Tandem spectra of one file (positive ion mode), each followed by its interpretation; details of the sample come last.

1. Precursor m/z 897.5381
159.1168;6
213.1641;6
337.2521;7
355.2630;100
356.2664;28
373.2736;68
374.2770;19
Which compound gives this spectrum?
Tentative composition C48H78N2NaO12+. Another ion of the same compound would help confirm this. Confidence 0.64. Observed at 3.8 min.
Assigned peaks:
- 213.1641 C16H21+
- 159.1168 C12H15+

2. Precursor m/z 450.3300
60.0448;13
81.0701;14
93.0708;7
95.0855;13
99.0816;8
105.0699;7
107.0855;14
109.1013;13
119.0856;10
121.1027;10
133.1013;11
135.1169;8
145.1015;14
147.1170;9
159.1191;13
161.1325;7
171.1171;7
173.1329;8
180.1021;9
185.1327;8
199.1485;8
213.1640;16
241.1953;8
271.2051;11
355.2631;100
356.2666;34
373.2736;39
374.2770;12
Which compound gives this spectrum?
The ion is C27H45O5+. The selected precursor is its M+1 isotope peak. Confidence 0.94. Observed at 3.8 min.

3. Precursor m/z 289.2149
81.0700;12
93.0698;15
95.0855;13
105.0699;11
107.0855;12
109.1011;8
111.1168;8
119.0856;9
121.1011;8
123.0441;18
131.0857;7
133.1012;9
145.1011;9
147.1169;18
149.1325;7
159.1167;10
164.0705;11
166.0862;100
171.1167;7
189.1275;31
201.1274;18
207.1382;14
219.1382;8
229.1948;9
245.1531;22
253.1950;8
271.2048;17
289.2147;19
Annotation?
Tentative composition C19H29O2+. Possibly formed in the source. Confidence 0.67. Observed at 3.8 min.
Assigned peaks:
- 289.2147 C19H29O2+ precursor
- 271.2048 C19H27O+ (H2O lost)
- 253.1950 C19H25+ (2 H2O lost)
- 245.1531 C16H21O2+ (C3H8 lost)
- 229.1948 C17H25+ (C2H4O2 lost)
- 219.1382 C14H19O2+ (C5H10 lost)
- 207.1382 C13H19O2+ (C6H10 lost)
- 201.1274 C14H17O+ (C5H12O lost)
- 189.1275 C13H17O+
- 171.1167 C13H15+
- 159.1167 C12H15+
- 149.1325 C11H17+
- 147.1169 C11H15+
- 145.1011 C11H13+
- 133.1012 C10H13+
- 131.0857 C10H11+
- 123.0441 C7H7O2+
- 121.1011 C9H13+
- 119.0856 C9H11+
- 111.1168 C8H15+
- 109.1011 C8H13+
- 107.0855 C8H11+
- 105.0699 C8H9+
- 95.0855 C7H11+
- 93.0698 C7H9+
- 81.0700 C6H9+

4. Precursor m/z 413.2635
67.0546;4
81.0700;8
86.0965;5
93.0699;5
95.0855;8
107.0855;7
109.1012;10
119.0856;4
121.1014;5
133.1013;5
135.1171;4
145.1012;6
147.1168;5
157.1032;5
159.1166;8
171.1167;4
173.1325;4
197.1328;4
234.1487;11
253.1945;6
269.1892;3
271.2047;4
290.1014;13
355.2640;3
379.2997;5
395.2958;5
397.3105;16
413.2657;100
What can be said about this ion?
Low-mass fragments fit 173.1325 C13H17+, 171.1167 C13H15+, 159.1166 C12H15+, 147.1168 C11H15+, 145.1012 C11H13+, 135.1171 C10H15+, 133.1013 C10H13+, 121.1014 C9H13+, 119.0856 C9H11+, 109.1012 C8H13+, 107.0855 C8H11+, 95.0855 C7H11+, 93.0699 C7H9+, 86.0965 C5H12N+, 81.0700 C6H9+, 67.0546 C5H7+. Possible markers: 86.0965 (leucine or isoleucine immonium). Observed at 3.8 min.

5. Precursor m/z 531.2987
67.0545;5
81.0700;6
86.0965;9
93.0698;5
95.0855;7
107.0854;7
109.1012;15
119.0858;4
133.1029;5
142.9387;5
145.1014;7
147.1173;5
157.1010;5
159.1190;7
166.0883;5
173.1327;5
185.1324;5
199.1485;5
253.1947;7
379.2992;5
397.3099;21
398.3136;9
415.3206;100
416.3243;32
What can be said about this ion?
Tentative composition C27H47O8S+. A better scan would help confirm this. Observed at 3.8 min.

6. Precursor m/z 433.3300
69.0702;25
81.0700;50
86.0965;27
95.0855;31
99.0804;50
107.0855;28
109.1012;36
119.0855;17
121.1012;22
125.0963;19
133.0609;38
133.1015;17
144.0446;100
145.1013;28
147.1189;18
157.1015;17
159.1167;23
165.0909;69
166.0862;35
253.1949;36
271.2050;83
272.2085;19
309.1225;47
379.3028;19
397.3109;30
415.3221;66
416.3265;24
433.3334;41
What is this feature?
Neutral losses: 2 H2O to 397.3109. Low-mass fragments fit 159.1167 C12H15+, 157.1015 C12H13+, 145.1013 C11H13+, 133.1015 C10H13+, 121.1012 C9H13+, 119.0855 C9H11+, 109.1012 C8H13+, 107.0855 C8H11+, 95.0855 C7H11+, 86.0965 C5H12N+, 81.0700 C6H9+, 69.0702 C5H9+. Possible markers: 86.0965 (leucine or isoleucine immonium). Observed at 3.8 min.

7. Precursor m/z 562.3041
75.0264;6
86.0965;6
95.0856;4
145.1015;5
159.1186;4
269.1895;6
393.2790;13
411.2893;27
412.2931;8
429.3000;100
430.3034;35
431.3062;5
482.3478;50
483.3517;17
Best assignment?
Tentative composition C27H48NO9S+. Observed at 3.8 min.

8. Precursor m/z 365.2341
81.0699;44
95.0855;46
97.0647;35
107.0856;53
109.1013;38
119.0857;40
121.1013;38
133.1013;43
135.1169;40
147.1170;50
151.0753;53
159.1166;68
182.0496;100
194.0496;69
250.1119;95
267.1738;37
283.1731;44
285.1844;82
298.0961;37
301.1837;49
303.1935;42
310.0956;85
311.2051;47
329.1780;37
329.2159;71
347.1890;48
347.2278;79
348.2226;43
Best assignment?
Low-mass fragments fit 159.1166 C12H15+, 147.1170 C11H15+, 135.1169 C10H15+, 133.1013 C10H13+, 121.1013 C9H13+, 119.0857 C9H11+, 109.1013 C8H13+, 107.0856 C8H11+, 95.0855 C7H11+, 81.0699 C6H9+. Observed at 3.8 min.

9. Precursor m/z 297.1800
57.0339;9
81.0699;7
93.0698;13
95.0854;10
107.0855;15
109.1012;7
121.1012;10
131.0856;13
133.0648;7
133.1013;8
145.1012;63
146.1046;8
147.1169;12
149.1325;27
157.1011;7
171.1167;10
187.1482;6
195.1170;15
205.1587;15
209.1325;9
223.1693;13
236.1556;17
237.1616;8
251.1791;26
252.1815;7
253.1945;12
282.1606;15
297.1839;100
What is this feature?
Low-mass fragments fit 149.1325 C11H17+, 147.1169 C11H15+, 145.1012 C11H13+, 133.1013 C10H13+, 131.0856 C10H11+, 121.1012 C9H13+, 109.1012 C8H13+, 107.0855 C8H11+, 95.0854 C7H11+, 93.0698 C7H9+, 81.0699 C6H9+, 57.0339 C3H5O+. Observed at 3.8 min.

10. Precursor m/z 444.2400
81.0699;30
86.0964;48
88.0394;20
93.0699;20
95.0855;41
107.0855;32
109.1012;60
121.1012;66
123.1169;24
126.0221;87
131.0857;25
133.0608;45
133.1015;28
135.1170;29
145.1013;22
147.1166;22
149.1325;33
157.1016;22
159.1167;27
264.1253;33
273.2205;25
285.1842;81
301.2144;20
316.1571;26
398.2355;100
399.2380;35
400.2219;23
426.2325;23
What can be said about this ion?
C22H38NO6S+; most likely C22H37NO6S as [M+H]+. No structure assigned. Confidence 0.85. Observed at 3.8 min.
Assigned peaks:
- 426.2325 C22H36NO5S+ (H2O lost)
- 398.2355 C21H36NO4S+ (CH2O2 lost)
- 316.1571 C15H26NO4S+
- 301.2144 C20H29O2+
- 285.1842 C19H25O2+
- 273.2205 C19H29O+
- 264.1253 C11H22NO4S+
- 159.1167 C12H15+
- 157.1016 C12H13+
- 149.1325 C11H17+
- 147.1166 C11H15+
- 145.1013 C11H13+
- 135.1170 C10H15+
- 133.1015 C10H13+
- 131.0857 C10H11+
- 126.0221 C2H8NO3S+
- 123.1169 C9H15+
- 121.1012 C9H13+
- 109.1012 C8H13+
- 107.0855 C8H11+
- 95.0855 C7H11+
- 93.0699 C7H9+
- 88.0394 C3H6NO2+
- 86.0964 C5H12N+
- 81.0699 C6H9+

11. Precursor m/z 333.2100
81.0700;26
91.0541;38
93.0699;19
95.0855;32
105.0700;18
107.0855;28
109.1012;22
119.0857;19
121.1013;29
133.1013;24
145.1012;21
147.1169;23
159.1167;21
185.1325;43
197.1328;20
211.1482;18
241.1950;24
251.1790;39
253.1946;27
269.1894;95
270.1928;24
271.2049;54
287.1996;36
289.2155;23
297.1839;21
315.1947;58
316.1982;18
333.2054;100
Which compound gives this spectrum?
Low-mass fragments fit 159.1167 C12H15+, 147.1169 C11H15+, 145.1012 C11H13+, 133.1013 C10H13+, 121.1013 C9H13+, 119.0857 C9H11+, 109.1012 C8H13+, 107.0855 C8H11+, 105.0700 C8H9+, 95.0855 C7H11+, 93.0699 C7H9+, 91.0541 C7H7+, 81.0700 C6H9+. Possible markers: 91.0541 (benzyl or tropylium). Observed at 3.8 min.

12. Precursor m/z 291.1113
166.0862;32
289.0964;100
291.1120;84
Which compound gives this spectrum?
No confident match or formula. Observed at 3.8 min.

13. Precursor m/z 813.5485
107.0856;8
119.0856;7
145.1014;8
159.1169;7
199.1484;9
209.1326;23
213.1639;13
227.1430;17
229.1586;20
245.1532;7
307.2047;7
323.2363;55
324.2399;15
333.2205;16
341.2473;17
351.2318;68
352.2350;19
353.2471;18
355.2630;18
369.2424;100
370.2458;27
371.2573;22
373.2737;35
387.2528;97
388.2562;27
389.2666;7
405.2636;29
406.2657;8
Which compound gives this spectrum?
Tentative composition C48H77O10+. Confidence 0.53. Observed at 3.9 min.
Assigned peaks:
- 405.2636 C24H37O5+
- 389.2666 C24H37O4+
- 387.2528 C24H35O4+
- 373.2737 C24H37O3+
- 371.2573 C24H35O3+
- 369.2424 C24H33O3+
- 355.2630 C24H35O2+
- 353.2471 C24H33O2+
- 351.2318 C24H31O2+
- 341.2473 C23H33O2+
- 333.2205 C24H29O+
- 323.2363 C23H31O+
- 307.2047 C22H27O+
- 245.1532 C16H21O2+
- 229.1586 C16H21O+
- 227.1430 C16H19O+
- 213.1639 C16H21+
- 209.1326 C16H17+
- 199.1484 C15H19+
- 159.1169 C12H15+
- 145.1014 C11H13+
- 119.0856 C9H11+
- 107.0856 C8H11+

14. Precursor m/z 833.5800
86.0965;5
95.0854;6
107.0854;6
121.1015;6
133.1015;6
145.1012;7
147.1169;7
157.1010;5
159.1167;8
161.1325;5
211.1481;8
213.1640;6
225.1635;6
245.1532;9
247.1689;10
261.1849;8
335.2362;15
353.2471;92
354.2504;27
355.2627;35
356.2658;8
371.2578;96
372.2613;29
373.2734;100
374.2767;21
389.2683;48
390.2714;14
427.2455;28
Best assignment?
Low-mass fragments fit 161.1325 C12H17+, 159.1167 C12H15+, 157.1010 C12H13+, 147.1169 C11H15+, 145.1012 C11H13+, 133.1015 C10H13+, 121.1015 C9H13+, 107.0854 C8H11+, 95.0854 C7H11+, 86.0965 C5H12N+. Observed at 3.9 min.

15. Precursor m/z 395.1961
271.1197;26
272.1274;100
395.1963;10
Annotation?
Tentative composition C23H27N2O4+. Confidence 0.59. Observed at 3.9 min.
Assigned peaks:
- 395.1963 C23H27N2O4+ precursor
- 272.1274 C16H18NO3+
- 271.1197 C16H17NO3+•

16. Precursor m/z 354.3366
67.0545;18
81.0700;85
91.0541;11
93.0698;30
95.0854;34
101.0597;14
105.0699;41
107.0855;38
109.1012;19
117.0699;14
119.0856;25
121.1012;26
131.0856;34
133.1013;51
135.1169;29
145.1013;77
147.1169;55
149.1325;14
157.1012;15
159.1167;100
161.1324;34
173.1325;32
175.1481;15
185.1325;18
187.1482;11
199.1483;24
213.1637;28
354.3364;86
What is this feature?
Formula candidates: C22H44NO2+ 0.56. Top candidate: [M+H]+ of C22H43NO2. If C22H44NO2+: fragments: 187.1482 C14H19+, 175.1481 C13H19+, 173.1325 C13H17+, 161.1324 C12H17+, 159.1167 C12H15+, 149.1325 C11H17+, 147.1169 C11H15+, 145.1013 C11H13+, 135.1169 C10H15+, 133.1013 C10H13+, 131.0856 C10H11+, 121.1012 C9H13+, 119.0856 C9H11+, 117.0699 C9H9+, 109.1012 C8H13+, 107.0855 C8H11+, 105.0699 C8H9+, 101.0597 C5H9O2+, 95.0854 C7H11+, 93.0698 C7H9+, 91.0541 C7H7+, 81.0700 C6H9+, 67.0545 C5H7+. Observed at 3.9 min.

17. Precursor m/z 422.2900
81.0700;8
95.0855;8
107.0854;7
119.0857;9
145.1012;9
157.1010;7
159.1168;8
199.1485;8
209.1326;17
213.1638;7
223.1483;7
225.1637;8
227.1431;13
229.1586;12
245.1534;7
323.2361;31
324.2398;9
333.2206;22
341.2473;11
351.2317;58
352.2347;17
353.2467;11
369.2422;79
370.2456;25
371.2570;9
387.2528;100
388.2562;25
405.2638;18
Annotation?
[M+NH4]+ of C24H36O5; a weak lead is 3a-7,12-diketo-cholanic-acid, CC(CCC(=O)O)C1CCC2C3C(=O)CC4CC(O)CCC4(C)C3CC(=O)C12C or something close to it. Confidence 0.66. Observed at 3.9 min.
Assigned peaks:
- 405.2638 C24H37O5+ (NH3 lost)
- 387.2528 C24H35O4+ (H2O + NH3 lost)
- 369.2422 C24H33O3+ (2 H2O + NH3 lost)
- 351.2317 C24H31O2+ (H9NO3 lost)
- 341.2473 C23H33O2+ (CH7NO3 lost)
- 333.2206 C24H29O+ (H11NO4 lost)
- 323.2361 C23H31O+ (CH9NO4 lost)
- 245.1534 C16H21O2+
- 229.1586 C16H21O+
- 227.1431 C16H19O+
- 225.1637 C17H21+
- 223.1483 C17H19+
- 213.1638 C16H21+
- 209.1326 C16H17+
- 199.1485 C15H19+
- 159.1168 C12H15+
- 157.1010 C12H13+
- 145.1012 C11H13+
- 119.0857 C9H11+
- 107.0854 C8H11+
- 95.0855 C7H11+
- 81.0700 C6H9+
Chance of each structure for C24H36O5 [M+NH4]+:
- 0.34 3a-7,12-diketo-cholanic-acid, CC(CCC(=O)O)C1CCC2C3C(=O)CC4CC(O)CCC4(C)C3CC(=O)C12C
- 0.05 3alpha-Hydroxy-1,7-dioxo-5beta-cholan-24-oic Acid, CC(CCC(=O)O)C1CCC2C3C(=O)CC4CC(O)CC(=O)C4(C)C3CCC12C
- 0.03 CC(CCC(=O)O)C1CCC2C3CC(=O)C4CC(=O)CCC4(C)C3CC(O)C12C
- 0.58 not listed

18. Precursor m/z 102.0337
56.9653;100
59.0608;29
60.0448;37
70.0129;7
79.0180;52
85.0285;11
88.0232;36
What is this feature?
No annotation. Observed at 3.9 min.

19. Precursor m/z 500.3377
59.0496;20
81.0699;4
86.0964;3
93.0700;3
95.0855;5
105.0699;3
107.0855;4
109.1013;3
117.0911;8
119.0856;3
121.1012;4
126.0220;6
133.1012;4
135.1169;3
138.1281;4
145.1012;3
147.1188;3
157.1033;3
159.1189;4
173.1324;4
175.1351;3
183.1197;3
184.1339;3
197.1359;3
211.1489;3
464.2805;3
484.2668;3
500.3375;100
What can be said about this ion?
Low-mass fragments fit 173.1324 C13H17+, 145.1012 C11H13+, 138.1281 C9H16N+, 135.1169 C10H15+, 133.1012 C10H13+, 121.1012 C9H13+, 119.0856 C9H11+, 109.1013 C8H13+, 107.0855 C8H11+, 105.0699 C8H9+, 95.0855 C7H11+, 93.0700 C7H9+, 86.0964 C5H12N+, 81.0699 C6H9+, 59.0496 C3H7O+. Possible markers: 86.0964 (leucine or isoleucine immonium). Observed at 3.9 min.

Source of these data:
Organism: Mus musculus
MS platform: Q Exactive
Time: age 14 weeks
Treatment: air (control)
Medium: high-fat diet
Health: healthy
Method: RPLC positive mode Q Exactive
Material: feces
Genotype: Ldlr knockout
Project: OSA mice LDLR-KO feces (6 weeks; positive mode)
